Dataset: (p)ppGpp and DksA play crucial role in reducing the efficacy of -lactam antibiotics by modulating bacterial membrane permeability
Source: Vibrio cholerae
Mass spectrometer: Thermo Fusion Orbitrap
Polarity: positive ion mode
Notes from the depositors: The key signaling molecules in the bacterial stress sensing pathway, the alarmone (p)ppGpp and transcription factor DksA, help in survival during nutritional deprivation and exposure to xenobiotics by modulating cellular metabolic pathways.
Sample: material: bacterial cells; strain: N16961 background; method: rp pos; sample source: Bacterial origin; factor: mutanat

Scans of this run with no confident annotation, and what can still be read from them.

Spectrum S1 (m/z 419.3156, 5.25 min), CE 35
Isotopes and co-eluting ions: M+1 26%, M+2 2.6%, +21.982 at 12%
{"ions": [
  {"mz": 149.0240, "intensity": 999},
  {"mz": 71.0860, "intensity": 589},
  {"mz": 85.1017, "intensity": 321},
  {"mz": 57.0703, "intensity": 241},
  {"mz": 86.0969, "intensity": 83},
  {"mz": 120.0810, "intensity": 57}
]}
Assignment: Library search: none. Formula: undetermined. Low-mass fragments fit 120.0810 C8H10N+, 86.0969 C5H12N+, 85.1017 C6H13+, 71.0860 C5H11+, 57.0703 C4H9+.

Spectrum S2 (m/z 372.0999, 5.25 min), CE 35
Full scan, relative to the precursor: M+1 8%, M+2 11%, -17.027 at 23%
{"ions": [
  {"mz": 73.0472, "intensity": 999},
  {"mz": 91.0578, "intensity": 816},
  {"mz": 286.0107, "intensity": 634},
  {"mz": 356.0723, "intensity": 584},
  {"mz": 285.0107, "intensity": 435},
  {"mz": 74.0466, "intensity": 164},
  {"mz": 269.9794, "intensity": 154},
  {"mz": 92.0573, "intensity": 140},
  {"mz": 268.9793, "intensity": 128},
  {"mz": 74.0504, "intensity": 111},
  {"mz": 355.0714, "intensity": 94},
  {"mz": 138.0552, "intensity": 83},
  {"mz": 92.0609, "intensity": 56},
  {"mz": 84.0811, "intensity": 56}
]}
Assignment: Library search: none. Formula: undetermined. Low-mass fragments fit 138.0552 C7H8NO2+, 84.0811 C5H10N+.

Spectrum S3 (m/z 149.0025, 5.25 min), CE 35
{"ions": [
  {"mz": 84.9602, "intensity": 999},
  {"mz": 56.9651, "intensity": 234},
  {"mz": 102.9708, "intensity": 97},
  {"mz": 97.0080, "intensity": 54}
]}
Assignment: Probably not a sample metabolite as such: calcium adduct ion, CaC5H5N2O+. (p = 0.70) The spectrum may be mixed.

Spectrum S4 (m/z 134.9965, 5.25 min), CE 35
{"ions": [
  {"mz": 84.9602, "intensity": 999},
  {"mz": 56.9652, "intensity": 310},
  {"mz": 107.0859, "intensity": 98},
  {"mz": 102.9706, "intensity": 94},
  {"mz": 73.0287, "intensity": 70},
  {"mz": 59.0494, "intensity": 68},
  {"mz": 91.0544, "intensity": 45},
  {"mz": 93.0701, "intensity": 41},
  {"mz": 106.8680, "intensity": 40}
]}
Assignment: Reads as inorganic or metal-containing ion. (p = 0.80) The spectrum may be mixed.

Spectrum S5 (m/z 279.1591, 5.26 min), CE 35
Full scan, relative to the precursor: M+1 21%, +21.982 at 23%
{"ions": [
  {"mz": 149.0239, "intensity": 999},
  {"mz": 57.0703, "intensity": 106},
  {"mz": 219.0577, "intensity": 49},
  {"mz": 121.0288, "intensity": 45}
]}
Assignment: Likely Dibutyl phthalate, CCCCOC(=O)c1ccccc1C(=O)OCCCC or a close isomer (C16H22O4, [M+H]+). Class: Benzene and substituted derivatives. (p = 0.82).
Possible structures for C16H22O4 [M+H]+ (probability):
Dibutyl phthalate, CCCCOC(=O)c1ccccc1C(=O)OCCCC (0.82)
Diisobutyl phthalate, CC(C)COC(=O)c1ccccc1C(=O)OCC(C)C (0.06)
not listed (0.12)
Assigned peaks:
m/z 57.0703 C4H9+
m/z 121.0288 C7H5O2+ (loss of C9H18O2)
m/z 149.0239 C8H5O3+ (loss of C8H18O)

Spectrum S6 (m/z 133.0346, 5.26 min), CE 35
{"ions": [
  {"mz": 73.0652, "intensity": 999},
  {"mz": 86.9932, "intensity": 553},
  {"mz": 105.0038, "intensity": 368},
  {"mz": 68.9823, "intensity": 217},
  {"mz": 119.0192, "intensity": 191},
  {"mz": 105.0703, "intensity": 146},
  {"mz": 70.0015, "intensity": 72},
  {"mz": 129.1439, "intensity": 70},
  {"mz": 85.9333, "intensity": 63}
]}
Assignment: Probably not a sample metabolite as such: magnesium adduct ion, MgC3H9O4+. (p = 0.97) The spectrum may be mixed.

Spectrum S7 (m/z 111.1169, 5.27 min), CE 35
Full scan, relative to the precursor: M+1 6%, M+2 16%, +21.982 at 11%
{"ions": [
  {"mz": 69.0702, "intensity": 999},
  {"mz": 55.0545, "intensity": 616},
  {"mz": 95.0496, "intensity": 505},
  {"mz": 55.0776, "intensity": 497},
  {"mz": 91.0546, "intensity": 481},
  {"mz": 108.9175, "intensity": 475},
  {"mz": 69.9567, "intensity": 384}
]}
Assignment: Ion formula C8H15+; adduct and structure open. This scan alone may not settle the call.

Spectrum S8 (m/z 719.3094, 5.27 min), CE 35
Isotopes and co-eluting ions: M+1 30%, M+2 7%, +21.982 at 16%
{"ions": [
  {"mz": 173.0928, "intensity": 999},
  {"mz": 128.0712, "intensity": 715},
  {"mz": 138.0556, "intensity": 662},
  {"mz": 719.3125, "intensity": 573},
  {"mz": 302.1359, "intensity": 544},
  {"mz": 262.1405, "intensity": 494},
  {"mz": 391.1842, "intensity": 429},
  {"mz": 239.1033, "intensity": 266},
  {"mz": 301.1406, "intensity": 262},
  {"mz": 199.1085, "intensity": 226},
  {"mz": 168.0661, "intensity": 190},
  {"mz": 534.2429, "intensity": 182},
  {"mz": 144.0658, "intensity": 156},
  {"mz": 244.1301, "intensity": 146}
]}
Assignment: C29H47N6O15+; most likely C29H46N6O15 as [M+H]+. No structure assigned. Class: Carboxylic acids and derivatives. (p = 0.83).
Possible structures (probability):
CC(=O)NC1C(O)OC(CO)C(O)C1OC(C)C(=O)NC(C)C(=O)NC(CCC(=O)NC(CCCC(N)C(=O)O)C(=O)NC(C)C(=O)O)C(=O)O as [M+H-H2O]+ (0.06)
CC(=O)NC1C2OCC(O2)C(O)C1OC(C)C(=O)NC(C)C(=O)NC(CCC(=O)NC(CCCC(N)C(=O)O)C(=O)NC(C)C(=O)O)C(=O)O as [M+H]+ (in silico) (0.06)
CC(=O)NC1C2OCC(O2)C(O)C1OC(C)C(=O)NC(C)C(=O)NC(CCC(=O)O)C(=O)NC(CCCC(N)C(=O)O)C(=O)NC(C)C(=O)O as [M+H]+ (0.03)
not listed (0.85)
Assigned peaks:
m/z 128.0712 C6H10NO2+
m/z 138.0556 C7H8NO2+
m/z 144.0658 C6H10NO3+
m/z 168.0661 C8H10NO3+
m/z 173.0928 C7H13N2O3+
m/z 199.1085 C9H15N2O3+
m/z 239.1033 C11H15N2O4+
m/z 244.1301 C10H18N3O4+
m/z 262.1405 C10H20N3O5+
m/z 301.1406 C13H21N2O6+
m/z 302.1359 C12H20N3O6+
m/z 719.3125 C29H47N6O15+ precursor

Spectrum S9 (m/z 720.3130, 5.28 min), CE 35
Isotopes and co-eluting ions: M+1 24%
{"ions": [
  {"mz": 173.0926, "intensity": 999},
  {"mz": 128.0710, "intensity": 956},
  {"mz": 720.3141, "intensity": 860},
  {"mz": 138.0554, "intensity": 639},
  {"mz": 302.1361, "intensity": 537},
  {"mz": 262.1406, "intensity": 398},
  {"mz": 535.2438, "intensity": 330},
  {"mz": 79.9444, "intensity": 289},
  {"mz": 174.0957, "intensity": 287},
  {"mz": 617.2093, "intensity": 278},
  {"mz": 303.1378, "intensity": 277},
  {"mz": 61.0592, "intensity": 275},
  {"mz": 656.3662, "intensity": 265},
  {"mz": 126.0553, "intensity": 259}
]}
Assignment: C29H47N6O15+; most likely C29H46N6O15 as [M+H]+. No structure assigned. Class: Carboxylic acids and derivatives. The selected precursor is its M+1 isotope peak. (p = 0.77)

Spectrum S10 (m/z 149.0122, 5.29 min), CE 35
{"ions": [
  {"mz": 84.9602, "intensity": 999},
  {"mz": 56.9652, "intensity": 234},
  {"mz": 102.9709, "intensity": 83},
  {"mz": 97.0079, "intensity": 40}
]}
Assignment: Probably not a sample metabolite as such: calcium adduct ion, CaC3H9O4+. (p = 0.96) The spectrum may be mixed.

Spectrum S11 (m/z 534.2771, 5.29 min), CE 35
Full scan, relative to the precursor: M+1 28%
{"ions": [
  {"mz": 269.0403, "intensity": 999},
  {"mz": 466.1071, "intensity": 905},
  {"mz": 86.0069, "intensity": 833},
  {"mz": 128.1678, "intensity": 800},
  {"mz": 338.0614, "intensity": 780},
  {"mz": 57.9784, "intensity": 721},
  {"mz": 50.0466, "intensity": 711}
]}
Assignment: Ion formula C22H40N5O10+; adduct and structure open. This scan alone may not settle the call. Much of the strong signal is not assigned to this ion.

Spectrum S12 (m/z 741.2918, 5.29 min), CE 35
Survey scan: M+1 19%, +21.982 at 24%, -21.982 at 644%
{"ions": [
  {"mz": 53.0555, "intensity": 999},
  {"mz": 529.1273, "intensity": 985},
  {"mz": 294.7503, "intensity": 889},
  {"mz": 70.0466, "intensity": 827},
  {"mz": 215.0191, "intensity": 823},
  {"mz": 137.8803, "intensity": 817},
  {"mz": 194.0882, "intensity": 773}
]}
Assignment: Ion formula probably C29H46N6NaO15+. This ion alone may not settle the call. Much of the strong signal is not assigned to this ion.

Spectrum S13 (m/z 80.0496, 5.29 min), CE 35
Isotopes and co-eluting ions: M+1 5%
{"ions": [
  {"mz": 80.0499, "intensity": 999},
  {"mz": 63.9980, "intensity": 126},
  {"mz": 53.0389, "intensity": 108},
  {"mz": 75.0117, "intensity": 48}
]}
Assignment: Ion formula probably C5H6N+.

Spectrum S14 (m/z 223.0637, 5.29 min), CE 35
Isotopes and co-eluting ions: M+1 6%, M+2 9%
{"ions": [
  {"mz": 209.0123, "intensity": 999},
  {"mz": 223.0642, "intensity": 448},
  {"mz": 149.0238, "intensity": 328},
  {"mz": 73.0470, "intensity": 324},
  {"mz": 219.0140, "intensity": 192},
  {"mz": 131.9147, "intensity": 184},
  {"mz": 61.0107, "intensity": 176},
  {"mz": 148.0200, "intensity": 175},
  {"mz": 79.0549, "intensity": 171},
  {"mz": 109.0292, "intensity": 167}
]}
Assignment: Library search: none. Formula: undetermined. Neutral losses: C6H10O5 to 61.0107. Low-mass fragments fit 79.0549 C6H7+.

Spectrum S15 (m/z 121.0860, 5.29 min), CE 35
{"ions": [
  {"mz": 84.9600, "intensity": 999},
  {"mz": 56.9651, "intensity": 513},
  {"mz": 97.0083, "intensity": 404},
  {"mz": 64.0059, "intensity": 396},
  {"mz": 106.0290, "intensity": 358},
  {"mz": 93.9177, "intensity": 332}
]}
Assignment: Ion formula probably C5H13O3+. This scan alone may not settle the call. Much of the strong signal is not assigned to this ion. The spectrum may be mixed.

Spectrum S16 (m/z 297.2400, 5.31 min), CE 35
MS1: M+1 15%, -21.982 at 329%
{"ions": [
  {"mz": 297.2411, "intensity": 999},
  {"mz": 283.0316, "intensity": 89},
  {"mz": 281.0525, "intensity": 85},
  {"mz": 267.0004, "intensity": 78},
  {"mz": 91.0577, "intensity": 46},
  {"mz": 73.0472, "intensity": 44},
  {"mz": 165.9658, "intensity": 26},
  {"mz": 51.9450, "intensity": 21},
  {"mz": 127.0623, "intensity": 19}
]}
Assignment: Ion formula C16H34NaO3+; adduct and structure open. This ion alone may not settle the call.

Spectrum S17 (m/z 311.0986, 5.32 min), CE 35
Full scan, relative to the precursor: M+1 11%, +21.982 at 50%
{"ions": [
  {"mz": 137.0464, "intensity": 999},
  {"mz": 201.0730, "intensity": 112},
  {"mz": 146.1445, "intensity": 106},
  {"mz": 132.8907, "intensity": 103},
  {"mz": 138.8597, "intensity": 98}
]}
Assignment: C12H15N4O6+; most likely C12H14N4O6 as [M+H]+. No structure assigned. Class: Purine nucleosides. This scan alone may not settle the call. (p = 0.93).
Possible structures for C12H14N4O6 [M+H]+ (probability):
CC(=O)OCC1OC(n2cnc3c(=O)[nH]cnc32)C(O)C1O (0.25)
not listed (0.75)
Assigned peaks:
m/z 137.0464 C5H5N4O+ (loss of C7H10O5)

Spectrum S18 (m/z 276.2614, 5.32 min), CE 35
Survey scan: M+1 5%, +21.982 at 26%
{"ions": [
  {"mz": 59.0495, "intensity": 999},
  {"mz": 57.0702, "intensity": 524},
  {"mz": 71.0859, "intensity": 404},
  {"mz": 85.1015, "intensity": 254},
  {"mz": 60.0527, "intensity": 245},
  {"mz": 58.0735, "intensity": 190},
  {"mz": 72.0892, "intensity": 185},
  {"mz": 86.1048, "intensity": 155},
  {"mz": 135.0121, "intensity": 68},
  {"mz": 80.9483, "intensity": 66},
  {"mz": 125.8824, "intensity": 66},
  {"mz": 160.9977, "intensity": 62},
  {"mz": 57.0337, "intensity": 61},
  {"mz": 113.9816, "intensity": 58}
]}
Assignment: C16H35O3+; most likely C16H34O3 as [M+H]+. No structure assigned. The selected precursor is its M+1 isotope peak. (p = 0.92)

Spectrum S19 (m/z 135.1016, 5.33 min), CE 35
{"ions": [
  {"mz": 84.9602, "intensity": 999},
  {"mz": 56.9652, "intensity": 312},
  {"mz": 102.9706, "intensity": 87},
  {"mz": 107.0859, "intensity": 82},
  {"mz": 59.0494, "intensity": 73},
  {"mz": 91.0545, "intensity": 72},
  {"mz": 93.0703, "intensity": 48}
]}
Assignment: Ion formula probably C6H15O3+. Much of the strong signal is not assigned to this ion. The spectrum may be mixed.

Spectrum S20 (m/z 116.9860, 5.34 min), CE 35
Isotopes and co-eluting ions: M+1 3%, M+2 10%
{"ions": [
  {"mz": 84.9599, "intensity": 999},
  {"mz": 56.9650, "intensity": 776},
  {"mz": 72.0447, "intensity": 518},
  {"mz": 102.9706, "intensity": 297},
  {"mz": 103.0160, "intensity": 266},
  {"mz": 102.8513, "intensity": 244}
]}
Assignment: Reads as inorganic or metal-containing ion. (p = 0.80)

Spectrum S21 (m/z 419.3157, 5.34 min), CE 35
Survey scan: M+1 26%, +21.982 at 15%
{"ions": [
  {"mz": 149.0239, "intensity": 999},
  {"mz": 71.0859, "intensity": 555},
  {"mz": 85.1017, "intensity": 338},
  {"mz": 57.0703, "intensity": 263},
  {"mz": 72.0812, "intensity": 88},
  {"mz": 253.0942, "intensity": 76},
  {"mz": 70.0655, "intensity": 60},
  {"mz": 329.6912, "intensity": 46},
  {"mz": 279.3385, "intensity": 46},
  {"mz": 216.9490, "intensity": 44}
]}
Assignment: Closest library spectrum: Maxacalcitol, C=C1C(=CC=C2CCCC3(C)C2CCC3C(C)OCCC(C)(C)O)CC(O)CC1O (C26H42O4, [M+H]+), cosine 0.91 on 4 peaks; too weak to name it. Tentative formulas, best first: C26H43O4+ (66% of fragment height). Top candidate: [M+H]+ of C26H42O4. Assuming C26H43O4+: fragment formulas: 149.0239 C8H5O3+, 85.1017 C6H13+, 71.0859 C5H11+, 57.0703 C4H9+.

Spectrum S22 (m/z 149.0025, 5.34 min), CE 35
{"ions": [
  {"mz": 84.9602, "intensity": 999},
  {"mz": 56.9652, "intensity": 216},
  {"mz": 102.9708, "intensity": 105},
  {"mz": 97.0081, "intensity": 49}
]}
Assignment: Probably not a sample metabolite as such: calcium adduct ion, CaC5H5N2O+. (p = 0.70) The spectrum may be mixed.

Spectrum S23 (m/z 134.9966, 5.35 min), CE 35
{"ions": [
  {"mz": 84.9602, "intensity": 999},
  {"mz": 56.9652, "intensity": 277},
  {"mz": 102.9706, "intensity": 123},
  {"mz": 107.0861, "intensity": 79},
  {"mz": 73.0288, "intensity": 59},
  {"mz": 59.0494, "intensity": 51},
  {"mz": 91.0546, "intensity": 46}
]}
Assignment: Reads as inorganic or metal-containing ion. (p = 0.80) The spectrum may be mixed.

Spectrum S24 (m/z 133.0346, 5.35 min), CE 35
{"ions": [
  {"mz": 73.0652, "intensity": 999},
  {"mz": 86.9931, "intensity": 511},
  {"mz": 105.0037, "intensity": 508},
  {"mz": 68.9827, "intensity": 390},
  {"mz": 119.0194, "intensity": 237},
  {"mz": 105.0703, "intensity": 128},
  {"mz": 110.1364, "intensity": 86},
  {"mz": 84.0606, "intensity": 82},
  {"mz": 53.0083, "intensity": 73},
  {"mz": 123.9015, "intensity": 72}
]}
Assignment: Probably not a sample metabolite as such: magnesium adduct ion, MgC3H9O4+. (p = 0.97) The spectrum may be mixed.

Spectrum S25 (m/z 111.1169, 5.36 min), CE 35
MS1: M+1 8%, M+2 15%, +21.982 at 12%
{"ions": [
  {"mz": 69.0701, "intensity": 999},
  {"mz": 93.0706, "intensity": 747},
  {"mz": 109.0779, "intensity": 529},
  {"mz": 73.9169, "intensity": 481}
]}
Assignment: Ion formula C8H15+; adduct and structure open.

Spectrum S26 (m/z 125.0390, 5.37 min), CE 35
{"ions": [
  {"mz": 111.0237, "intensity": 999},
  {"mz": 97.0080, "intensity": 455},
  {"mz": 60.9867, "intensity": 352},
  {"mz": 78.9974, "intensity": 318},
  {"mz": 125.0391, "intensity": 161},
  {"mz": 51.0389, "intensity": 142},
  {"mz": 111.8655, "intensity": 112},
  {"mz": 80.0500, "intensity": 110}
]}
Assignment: Probably not a sample metabolite as such: aluminium adduct ion, AlC2H10O4+. (p = 0.86)

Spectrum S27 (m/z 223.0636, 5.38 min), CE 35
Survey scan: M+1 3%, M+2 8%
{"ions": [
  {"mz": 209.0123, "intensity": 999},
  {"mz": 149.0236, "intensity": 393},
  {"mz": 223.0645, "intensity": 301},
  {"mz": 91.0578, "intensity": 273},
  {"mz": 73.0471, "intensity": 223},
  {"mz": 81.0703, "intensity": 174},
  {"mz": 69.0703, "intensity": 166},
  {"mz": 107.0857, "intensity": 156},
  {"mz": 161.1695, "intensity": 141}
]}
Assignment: Reads as metal adduct ion. (p = 0.55)

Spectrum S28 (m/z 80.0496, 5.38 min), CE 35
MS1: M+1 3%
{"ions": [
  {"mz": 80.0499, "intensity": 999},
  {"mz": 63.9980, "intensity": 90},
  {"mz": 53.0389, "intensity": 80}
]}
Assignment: Ion formula probably C5H6N+.

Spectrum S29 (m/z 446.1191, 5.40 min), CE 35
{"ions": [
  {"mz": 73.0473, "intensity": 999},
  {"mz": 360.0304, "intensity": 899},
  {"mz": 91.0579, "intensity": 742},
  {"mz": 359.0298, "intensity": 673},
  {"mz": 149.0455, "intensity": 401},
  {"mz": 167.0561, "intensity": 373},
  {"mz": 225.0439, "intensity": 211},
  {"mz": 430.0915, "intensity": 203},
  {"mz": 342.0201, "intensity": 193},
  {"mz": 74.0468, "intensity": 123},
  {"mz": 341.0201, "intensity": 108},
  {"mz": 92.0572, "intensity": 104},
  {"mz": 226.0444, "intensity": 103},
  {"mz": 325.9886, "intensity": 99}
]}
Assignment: Reads as siloxane background ion. (p = 0.95)
